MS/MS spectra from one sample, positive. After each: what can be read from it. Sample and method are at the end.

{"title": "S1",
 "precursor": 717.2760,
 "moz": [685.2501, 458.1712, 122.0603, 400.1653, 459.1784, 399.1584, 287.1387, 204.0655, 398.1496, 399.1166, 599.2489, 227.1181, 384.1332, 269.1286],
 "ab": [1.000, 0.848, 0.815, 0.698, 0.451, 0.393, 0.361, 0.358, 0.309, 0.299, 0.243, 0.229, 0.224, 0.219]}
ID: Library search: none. Candidate ion formulas, none certain: C37H41N4O11+ (score 0.15, explains 96%). Neutral losses: CH4O to 685.2501. Fragments with one fitting formula: 122.0603 C7H8NO+. Energy setting: 27.5.

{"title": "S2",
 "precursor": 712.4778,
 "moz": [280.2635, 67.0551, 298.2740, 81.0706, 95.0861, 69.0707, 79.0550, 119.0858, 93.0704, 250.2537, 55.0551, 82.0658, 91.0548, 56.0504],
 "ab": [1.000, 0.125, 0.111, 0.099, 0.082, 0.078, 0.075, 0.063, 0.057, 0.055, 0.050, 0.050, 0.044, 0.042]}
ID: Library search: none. Candidate ion formulas, none certain: C42H66NO8+ (score 0.35, explains 50%). Fragments with one fitting formula: 119.0858 C9H11+, 95.0861 C7H11+, 93.0704 C7H9+. Energy setting: 27.5.

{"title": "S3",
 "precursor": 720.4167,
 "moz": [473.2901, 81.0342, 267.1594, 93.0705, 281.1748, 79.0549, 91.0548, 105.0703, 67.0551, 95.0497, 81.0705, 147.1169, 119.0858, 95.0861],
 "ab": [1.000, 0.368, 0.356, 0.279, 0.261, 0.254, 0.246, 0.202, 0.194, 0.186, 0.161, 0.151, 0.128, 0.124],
 "annotation": ["", "C5H5O+", "C15H23O4+", "C7H9+", "C16H25O4+", "C6H7+", "C7H7+", "C8H9+", "C5H7+", "C6H7O+", "C6H9+", "C11H15+", "C9H11+", "C7H11+"]}
ID: Tentative composition C35H62NO14+. (p = 0.81). Energy setting: 27.5.

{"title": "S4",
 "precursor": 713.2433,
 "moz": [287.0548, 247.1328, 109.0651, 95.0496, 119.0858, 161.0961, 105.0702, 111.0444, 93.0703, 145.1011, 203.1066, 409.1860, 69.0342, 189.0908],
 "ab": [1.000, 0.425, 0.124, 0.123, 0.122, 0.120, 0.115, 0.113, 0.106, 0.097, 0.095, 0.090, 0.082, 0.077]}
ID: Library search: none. Candidate ion formulas, none certain: C36H41O15+ (score 0.60, explains 92%). The first would be C36H40O15 as [M+H]+. Assuming C36H41O15+: main product ions: 409.1860 C21H29O8+, 287.0548 C15H11O6+, 247.1328 C15H19O3+, 203.1066 C13H15O2+, 189.0908 C12H13O2+, 161.0961 C11H13O+, 145.1011 C11H13+, 119.0858 C9H11+, 111.0444 C6H7O2+, 109.0651 C7H9O+, 105.0702 C8H9+, 95.0496 C6H7O+, 93.0703 C7H9+, 69.0342 C4H5O+. Energy setting: 27.5.

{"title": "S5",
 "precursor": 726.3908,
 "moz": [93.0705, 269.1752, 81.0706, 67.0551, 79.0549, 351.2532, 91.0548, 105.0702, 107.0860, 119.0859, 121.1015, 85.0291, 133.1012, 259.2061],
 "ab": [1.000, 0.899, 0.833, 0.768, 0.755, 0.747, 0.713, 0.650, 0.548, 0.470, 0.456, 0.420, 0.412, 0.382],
 "annotation": ["C7H9+", "C15H25O4+", "C6H9+", "C5H7+", "C6H7+", "C21H35O4+", "C7H7+", "C8H9+", "C8H11+", "C9H11+", "C9H13+", "C4H5O2+", "C10H13+", "C18H27O+"]}
ID: Tentative composition C33H60NO16+. (p = 0.56). Energy setting: 27.5.

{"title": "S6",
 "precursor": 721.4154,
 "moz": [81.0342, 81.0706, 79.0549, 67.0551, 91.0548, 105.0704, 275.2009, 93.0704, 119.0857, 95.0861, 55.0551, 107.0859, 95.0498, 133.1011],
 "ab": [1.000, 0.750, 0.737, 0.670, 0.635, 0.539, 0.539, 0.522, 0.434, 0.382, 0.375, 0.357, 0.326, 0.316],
 "annotation": ["C5H5O+", "C6H9+", "C6H7+", "C5H7+", "C7H7+", "C8H9+", "C18H27O2+", "C7H9+", "C9H11+", "C7H11+", "C4H7+", "C8H11+", "C6H7O+", "C10H13+"]}
ID: C39H61O12+; most likely C39H60O12 as [M+H]+. No structure assigned. (p = 0.75). Energy setting: 27.5.

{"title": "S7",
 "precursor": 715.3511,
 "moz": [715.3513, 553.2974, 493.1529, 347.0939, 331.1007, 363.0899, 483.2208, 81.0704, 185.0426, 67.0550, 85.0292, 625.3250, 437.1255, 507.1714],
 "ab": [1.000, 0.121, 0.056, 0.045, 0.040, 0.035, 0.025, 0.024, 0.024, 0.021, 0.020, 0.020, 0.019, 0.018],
 "annotation": ["C33H56NaO15+ (precursor)", "C27H46NaO10+", "C18H30NaO14+", "", "C12H20NaO9+", "C12H20NaO11+", "C22H36NaO10+", "C6H9+", "C6H10NaO5+", "C5H7+", "C4H5O2+", "", "C15H26NaO13+", "C21H31O14+"]}
ID: C33H56NaO15+; most likely C33H56O15 as [M+Na]+. No structure assigned. (p = 0.78). Energy setting: 27.5.

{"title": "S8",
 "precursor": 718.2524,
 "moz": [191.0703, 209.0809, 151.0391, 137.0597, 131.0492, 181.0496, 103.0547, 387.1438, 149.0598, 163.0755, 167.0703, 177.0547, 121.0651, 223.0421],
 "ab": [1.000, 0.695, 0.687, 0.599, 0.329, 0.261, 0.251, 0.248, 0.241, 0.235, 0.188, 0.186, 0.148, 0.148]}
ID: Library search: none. Candidate ion formulas, none certain: C29H45NNaO18+ (score 0.60, explains 97%). The first would be C29H45NO18 as [M+Na]+. Assuming C29H45NNaO18+: fragments: 387.1438 C21H23O7+, 223.0421 C5H12NaO8+, 209.0809 C11H13O4+, 191.0703 C11H11O3+, 181.0496 C9H9O4+, 177.0547 C10H9O3+, 167.0703 C9H11O3+, 163.0755 C10H11O2+, 151.0391 C8H7O3+, 149.0598 C9H9O2+, 137.0597 C8H9O2+, 131.0492 C9H7O+, 121.0651 C8H9O+, 103.0547 C8H7+. Energy setting: 27.5.

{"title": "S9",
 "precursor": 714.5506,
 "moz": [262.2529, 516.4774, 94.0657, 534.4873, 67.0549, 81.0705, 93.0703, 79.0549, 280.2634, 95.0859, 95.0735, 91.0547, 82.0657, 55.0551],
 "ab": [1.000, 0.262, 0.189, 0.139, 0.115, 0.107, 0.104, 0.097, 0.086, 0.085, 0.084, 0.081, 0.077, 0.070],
 "annotation": ["C18H32N+", "C34H62NO2+", "C6H8N+", "C34H64NO3+", "C5H7+", "C6H9+", "C7H9+", "C6H7+", "C18H34NO+", "C7H11+", "", "C7H7+", "C5H8N+", "C4H7+"]}
ID: Tentatively the lipid HexCer 34:2;O3 (C40H75NO9, [M+H]+). (p = 0.60). Energy setting: 27.5.

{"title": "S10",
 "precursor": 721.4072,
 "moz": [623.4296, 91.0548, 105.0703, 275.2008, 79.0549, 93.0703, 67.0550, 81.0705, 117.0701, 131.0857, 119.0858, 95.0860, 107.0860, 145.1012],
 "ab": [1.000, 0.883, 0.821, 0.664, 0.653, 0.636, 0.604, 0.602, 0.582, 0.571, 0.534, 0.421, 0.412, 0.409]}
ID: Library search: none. No confident formula. Neutral losses: H3PO4 to 623.4296. Fragments with one fitting formula: 145.1012 C11H13+, 131.0857 C10H11+, 119.0858 C9H11+, 117.0701 C9H9+, 107.0860 C8H11+, 105.0703 C8H9+, 95.0860 C7H11+, 93.0703 C7H9+. Energy setting: 27.5.

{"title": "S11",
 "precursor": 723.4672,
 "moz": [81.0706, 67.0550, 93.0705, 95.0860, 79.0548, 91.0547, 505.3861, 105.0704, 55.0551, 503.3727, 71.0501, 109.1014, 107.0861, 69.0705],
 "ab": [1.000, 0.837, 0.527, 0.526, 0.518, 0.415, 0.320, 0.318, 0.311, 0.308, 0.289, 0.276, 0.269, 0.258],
 "annotation": ["C6H9+", "C5H7+", "C7H9+", "C7H11+", "C6H7+", "C7H7+", "", "C8H9+", "C4H7+", "C31H51O5+", "C4H7O+", "C8H13+", "C8H11+", "C5H9+"]}
ID: Tentative composition C40H67O11+. (p = 0.56). Energy setting: 27.5.

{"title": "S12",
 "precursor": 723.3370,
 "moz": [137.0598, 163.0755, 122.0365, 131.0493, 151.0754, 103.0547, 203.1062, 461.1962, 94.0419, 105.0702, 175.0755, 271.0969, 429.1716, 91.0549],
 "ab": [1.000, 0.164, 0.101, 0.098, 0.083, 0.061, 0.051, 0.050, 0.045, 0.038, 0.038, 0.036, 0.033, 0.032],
 "annotation": ["C8H9O2+", "C10H11O2+", "C7H6O2+•", "C9H7O+", "C9H11O2+", "C8H7+", "C13H15O2+", "C28H29O6+", "", "", "", "", "", ""]}
ID: [M+H]+ of C40H50O12; a weak lead is COc1cc(CC(CO)C(CO)Cc2cc(OC)c(O)c(-c3cc(CC(CO)C(CO)Cc4ccc(O)c(OC)c4)cc(OC)c3O)c2)ccc1O or something close to it. (p = 0.51). Energy setting: 27.5.
Candidates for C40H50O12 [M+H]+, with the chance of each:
  COc1cc(CC(CO)C(CO)Cc2cc(OC)c(O)c(-c3cc(CC(CO)C(CO)Cc4ccc(O)c(OC)c4)cc(OC)c3O)c2)ccc1O (0.32)
  COc1cc(CC(CO)C(COOCC(Cc2ccc(O)c(OC)c2)C(CO)Cc2ccc(O)c(OC)c2)Cc2ccc(O)c(OC)c2)ccc1O (0.07)
  other (0.61)

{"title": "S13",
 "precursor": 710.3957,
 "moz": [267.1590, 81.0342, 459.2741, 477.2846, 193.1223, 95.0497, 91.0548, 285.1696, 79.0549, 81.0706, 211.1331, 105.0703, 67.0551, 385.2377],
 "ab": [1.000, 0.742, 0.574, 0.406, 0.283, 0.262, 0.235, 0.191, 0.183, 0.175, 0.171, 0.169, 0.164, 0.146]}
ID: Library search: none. No confident formula. Fragments with one fitting formula: 105.0703 C8H9+, 95.0497 C6H7O+, 91.0548 C7H7+. Commonly read as 91.0548 (benzyl or tropylium), though other structures fit. Energy setting: 27.5.

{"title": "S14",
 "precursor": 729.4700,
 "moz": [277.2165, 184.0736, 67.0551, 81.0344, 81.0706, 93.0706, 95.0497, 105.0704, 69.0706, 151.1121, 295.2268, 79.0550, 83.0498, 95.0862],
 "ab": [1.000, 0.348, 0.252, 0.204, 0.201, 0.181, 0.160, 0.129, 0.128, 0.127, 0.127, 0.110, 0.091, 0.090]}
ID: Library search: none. No confident formula. Fragments with one fitting formula: 151.1121 C10H15O+, 105.0704 C8H9+. Energy setting: 27.5.

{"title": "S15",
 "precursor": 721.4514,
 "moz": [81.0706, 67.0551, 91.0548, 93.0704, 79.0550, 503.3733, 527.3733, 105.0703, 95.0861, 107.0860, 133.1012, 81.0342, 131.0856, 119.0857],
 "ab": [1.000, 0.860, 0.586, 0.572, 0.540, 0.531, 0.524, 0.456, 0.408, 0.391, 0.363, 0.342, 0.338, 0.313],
 "annotation": ["C6H9+", "C5H7+", "C7H7+", "C7H9+", "C6H7+", "C31H51O5+", "C33H51O5+", "C8H9+", "C7H11+", "C8H11+", "C10H13+", "C5H5O+", "C10H11+", "C9H11+"]}
ID: Tentative composition C40H65O11+. (p = 0.56). Energy setting: 27.5.

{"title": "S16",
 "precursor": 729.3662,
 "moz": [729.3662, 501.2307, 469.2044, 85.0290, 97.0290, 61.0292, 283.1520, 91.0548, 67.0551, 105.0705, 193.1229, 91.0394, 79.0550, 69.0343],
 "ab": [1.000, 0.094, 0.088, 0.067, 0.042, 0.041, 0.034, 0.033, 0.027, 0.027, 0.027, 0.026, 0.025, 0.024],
 "annotation": ["C34H58NaO15+ (precursor)", "C22H38NaO11+", "C21H34NaO10+", "C4H5O2+", "C5H5O2+", "C2H5O2+", "C13H24NaO5+", "C7H7+", "C5H7+", "C8H9+", "C12H17O2+", "C3H7O3+", "C6H7+", "C4H5O+"]}
ID: Tentative composition C34H58NaO15+. (p = 0.77). Energy setting: 27.5.

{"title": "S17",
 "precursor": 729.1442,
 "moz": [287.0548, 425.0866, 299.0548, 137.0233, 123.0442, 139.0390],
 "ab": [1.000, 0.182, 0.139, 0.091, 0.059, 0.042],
 "annotation": ["C15H11O6+", "C22H17O9+", "C16H11O6+", "C7H5O3+", "C7H7O2+", "C7H7O3+"]}
ID: Tentative composition C37H29O16+. (p = 0.51). Energy setting: 27.5.

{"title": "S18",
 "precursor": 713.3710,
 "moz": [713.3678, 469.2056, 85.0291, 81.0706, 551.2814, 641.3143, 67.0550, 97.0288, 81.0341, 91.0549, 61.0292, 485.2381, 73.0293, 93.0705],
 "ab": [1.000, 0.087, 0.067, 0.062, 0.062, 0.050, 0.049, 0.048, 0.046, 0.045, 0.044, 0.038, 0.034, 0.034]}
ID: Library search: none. No confident formula. Fragments with one fitting formula: 97.0288 C5H5O2+. Energy setting: 27.5.

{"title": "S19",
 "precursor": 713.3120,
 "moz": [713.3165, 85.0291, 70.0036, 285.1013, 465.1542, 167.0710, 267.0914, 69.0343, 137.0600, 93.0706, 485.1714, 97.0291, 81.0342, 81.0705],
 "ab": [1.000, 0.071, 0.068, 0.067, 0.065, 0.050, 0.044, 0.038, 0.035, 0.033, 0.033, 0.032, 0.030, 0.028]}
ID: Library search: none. No confident formula. Fragments with one fitting formula: 137.0600 C8H9O2+. Energy setting: 27.5.

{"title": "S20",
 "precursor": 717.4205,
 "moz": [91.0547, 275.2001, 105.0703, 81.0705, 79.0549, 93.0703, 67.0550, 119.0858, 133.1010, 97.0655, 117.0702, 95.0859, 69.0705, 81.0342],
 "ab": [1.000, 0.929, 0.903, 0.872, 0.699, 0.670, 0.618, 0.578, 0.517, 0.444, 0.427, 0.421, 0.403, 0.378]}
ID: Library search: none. No confident formula. Fragments with one fitting formula: 133.1010 C10H13+, 119.0858 C9H11+, 117.0702 C9H9+, 105.0703 C8H9+, 95.0859 C7H11+, 93.0703 C7H9+, 91.0547 C7H7+. Commonly read as 91.0547 (benzyl or tropylium), though other structures fit. Energy setting: 27.5.

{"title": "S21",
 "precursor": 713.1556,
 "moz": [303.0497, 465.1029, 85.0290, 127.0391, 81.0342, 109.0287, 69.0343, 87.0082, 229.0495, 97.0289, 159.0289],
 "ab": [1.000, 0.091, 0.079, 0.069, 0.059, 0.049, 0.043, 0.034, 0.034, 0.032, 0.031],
 "annotation": ["C15H11O7+", "C21H21O12+", "C4H5O2+", "C6H7O3+", "C5H5O+", "C6H5O2+", "C4H5O+", "", "", "", ""]}
ID: [M+H]+ of C30H32O20; a weak lead is O=C(O)CC(=O)OCC1OC(Oc2c(-c3ccc(OC4OC(CO)C(O)C(O)C4O)c(O)c3)oc3cc(O)cc(O)c3c2=O)C(O)C(O)C1O or something close to it. Likely class: Flavonoids. (p = 0.52). Energy setting: 27.5.
Candidates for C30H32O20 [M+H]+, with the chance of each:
  O=C(O)CC(=O)OCC1OC(Oc2c(-c3ccc(OC4OC(CO)C(O)C(O)C4O)c(O)c3)oc3cc(O)cc(O)c3c2=O)C(O)C(O)C1O (0.12)
  other (0.88)

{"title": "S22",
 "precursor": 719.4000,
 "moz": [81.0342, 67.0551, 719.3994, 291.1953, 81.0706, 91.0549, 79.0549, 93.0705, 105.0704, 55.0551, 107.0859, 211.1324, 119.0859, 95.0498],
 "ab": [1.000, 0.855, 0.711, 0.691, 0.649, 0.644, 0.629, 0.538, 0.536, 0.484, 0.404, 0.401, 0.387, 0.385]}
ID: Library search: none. No confident formula. Fragments with one fitting formula: 119.0859 C9H11+, 107.0859 C8H11+, 105.0704 C8H9+. Energy setting: 27.5.

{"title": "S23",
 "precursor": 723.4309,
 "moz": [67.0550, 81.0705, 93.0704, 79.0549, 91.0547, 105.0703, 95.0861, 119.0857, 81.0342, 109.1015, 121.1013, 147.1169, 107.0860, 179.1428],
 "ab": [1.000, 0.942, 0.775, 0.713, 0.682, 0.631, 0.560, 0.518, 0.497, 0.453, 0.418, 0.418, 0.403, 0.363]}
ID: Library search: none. No confident formula. Fragments with one fitting formula: 147.1169 C11H15+, 121.1013 C9H13+, 119.0857 C9H11+, 109.1015 C8H13+, 107.0860 C8H11+, 105.0703 C8H9+, 95.0861 C7H11+, 93.0704 C7H9+, 91.0547 C7H7+. Commonly read as 91.0547 (benzyl or tropylium), though other structures fit. Energy setting: 27.5.

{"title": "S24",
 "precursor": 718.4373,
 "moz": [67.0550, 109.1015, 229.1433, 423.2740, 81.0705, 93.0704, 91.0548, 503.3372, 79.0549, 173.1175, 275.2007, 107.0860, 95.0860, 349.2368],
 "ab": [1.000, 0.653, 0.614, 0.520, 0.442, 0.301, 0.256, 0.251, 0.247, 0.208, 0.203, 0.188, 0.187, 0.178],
 "annotation": ["C5H7+", "C8H13+", "C12H21O4+", "C24H39O6+", "C6H9+", "C7H9+", "C7H7+", "", "C6H7+", "C9H17O3+", "C18H27O2+", "C8H11+", "C7H11+", "C21H33O4+"]}
ID: C36H64NO13+; most likely C36H60O13 as [M+NH4]+. No structure assigned. (p = 0.77). Energy setting: 27.5.

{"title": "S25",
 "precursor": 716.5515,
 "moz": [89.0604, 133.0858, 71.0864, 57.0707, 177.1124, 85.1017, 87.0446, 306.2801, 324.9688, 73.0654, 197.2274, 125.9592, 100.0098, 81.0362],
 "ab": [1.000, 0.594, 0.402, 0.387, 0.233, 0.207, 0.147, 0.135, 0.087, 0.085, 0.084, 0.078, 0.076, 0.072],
 "annotation": ["C4H9O2+", "C6H13O3+", "C5H11+", "C4H9+", "C8H17O4+", "C6H13+", "C4H7O2+", "C20H36NO+", "", "C4H9O+", "C14H29+", "", "", ""]}
ID: [M+NH4]+ of C36H74O12; a weak lead is CCCCCCCCCCCCCCOCCOCCOCCOCCOCCOCCOCCOCCOCCOCCOCCO or something close to it. Likely class: Organooxygen compounds. (p = 0.56). Energy setting: 27.5.
Candidates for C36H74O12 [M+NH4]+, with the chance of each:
  CCCCCCCCCCCCCCOCCOCCOCCOCCOCCOCCOCCOCCOCCOCCOCCO (0.56)
  other (0.44)

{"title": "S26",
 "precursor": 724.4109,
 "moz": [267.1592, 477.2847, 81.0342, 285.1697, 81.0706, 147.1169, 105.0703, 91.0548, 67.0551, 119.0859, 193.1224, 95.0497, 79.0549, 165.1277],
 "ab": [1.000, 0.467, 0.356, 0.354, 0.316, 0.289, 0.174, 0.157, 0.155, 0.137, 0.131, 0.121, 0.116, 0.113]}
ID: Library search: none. No confident formula. Fragments with one fitting formula: 165.1277 C11H17O+, 147.1169 C11H15+, 119.0859 C9H11+, 105.0703 C8H9+. Energy setting: 27.5.

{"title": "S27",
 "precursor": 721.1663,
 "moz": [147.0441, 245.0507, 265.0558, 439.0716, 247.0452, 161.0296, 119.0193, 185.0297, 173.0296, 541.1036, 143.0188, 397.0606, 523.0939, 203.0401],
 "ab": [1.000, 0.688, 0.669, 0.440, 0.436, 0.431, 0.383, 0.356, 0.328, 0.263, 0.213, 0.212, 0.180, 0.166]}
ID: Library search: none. No confident formula. Neutral losses: C6H12O6 to 541.1036, C12H20O10 to 397.0606. Energy setting: 27.5.

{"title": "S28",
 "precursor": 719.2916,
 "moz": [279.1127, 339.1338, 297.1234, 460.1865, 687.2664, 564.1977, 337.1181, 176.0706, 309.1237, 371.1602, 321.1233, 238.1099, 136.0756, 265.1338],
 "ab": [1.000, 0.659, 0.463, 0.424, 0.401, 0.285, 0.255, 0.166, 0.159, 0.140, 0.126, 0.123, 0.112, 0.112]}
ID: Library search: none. Candidate ion formulas, none certain: C37H43N4O11+ (score 0.10, explains 97%). Neutral losses: CH4O to 687.2664. Fragments with one fitting formula: 136.0756 C8H10NO+. Energy setting: 27.5.

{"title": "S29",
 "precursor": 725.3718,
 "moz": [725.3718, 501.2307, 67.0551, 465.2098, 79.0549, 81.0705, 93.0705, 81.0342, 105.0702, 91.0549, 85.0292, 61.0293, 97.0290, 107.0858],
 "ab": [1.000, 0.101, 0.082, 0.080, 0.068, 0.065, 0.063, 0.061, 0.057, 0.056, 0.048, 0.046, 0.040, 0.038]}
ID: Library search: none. No confident formula. Fragments with one fitting formula: 107.0858 C8H11+, 105.0702 C8H9+. Energy setting: 27.5.

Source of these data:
Study organism: Indigofera bungeana
Acquired on: Q Exactive
Project: Reference metabolome of Indigofera bungeana, several tissues, redundant spectra removed
